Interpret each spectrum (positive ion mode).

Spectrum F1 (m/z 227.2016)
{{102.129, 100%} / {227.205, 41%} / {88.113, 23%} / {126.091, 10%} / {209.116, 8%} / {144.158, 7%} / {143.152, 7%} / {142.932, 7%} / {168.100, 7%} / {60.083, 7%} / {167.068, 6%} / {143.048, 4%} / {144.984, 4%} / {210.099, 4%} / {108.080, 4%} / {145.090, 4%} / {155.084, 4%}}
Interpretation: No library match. No confident formula. Elutes at 0.4 min.

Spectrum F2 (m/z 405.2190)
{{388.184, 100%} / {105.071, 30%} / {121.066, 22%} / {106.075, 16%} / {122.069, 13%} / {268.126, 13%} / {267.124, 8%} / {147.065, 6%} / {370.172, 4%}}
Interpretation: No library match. No confident formula. Fragments with one fitting formula: 121.066 C8H9O+, 105.071 C8H9+. Elutes at 0.5 min.

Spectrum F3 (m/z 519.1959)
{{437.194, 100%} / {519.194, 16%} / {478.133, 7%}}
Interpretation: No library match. Ranked ion formulas (unconfirmed): C25H31N2O10+ (81% of fragment height). Elutes at 0.6 min.

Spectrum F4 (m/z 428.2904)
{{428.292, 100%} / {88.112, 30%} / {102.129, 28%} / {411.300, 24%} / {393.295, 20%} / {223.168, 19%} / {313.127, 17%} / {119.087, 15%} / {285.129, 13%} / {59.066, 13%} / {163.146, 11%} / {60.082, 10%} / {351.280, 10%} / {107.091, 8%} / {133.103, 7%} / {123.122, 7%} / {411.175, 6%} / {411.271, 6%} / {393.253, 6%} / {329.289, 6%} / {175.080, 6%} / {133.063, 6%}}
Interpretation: Best ion formula, uncertain: C25H38N3O3+. Elutes at 0.9 min.

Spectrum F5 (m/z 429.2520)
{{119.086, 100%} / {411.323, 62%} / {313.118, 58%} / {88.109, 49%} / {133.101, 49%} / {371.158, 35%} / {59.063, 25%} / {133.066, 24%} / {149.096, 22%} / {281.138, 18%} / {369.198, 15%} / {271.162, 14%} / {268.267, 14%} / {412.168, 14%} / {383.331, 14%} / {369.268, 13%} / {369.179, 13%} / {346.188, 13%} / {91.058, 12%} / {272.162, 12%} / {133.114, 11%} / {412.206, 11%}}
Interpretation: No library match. No confident formula. Fragments with one fitting formula: 119.086 C9H11+. Elutes at 1.1 min.

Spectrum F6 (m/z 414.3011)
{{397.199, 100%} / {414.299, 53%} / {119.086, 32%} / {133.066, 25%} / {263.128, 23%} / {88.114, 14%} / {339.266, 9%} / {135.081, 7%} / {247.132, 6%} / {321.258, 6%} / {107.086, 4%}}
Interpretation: Best ion formula, uncertain: C26H40NO3+. Much of the strong signal is not assigned to this ion. Elutes at 1.3 min.

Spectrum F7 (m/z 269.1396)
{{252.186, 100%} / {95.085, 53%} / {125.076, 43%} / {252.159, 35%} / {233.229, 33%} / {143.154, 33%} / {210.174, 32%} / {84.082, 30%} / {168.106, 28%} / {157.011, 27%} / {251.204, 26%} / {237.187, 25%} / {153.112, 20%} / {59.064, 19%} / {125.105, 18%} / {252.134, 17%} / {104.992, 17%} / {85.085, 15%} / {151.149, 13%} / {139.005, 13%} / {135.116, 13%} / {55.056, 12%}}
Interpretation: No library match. No confident formula. Fragments with one fitting formula: 151.149 C11H19+, 143.154 C8H19N2+, 95.085 C7H11+, 84.082 C5H10N+. Elutes at 1.5 min.

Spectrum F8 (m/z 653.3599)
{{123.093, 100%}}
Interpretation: Best ion formula, uncertain: C40H49N2O6+. Elutes at 2.1 min.
Ranked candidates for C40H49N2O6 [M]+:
  CCCCCCCCC(Oc1ccc(C(=O)Oc2ccc(OC(=O)c3ccc(OCCCC)cc3)cc2)cc1)[n+]1ccc(N(C)C)cc1, p=0.16
  none of these, p=0.84

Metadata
Sample origin: Homo sapiens
Study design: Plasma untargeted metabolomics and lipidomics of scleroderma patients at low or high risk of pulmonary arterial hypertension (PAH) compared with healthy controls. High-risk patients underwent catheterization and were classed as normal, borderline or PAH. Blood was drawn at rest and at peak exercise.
Material: plasma
Treatment: peak exercise
Clinical group: scleroderma with PAH
Method: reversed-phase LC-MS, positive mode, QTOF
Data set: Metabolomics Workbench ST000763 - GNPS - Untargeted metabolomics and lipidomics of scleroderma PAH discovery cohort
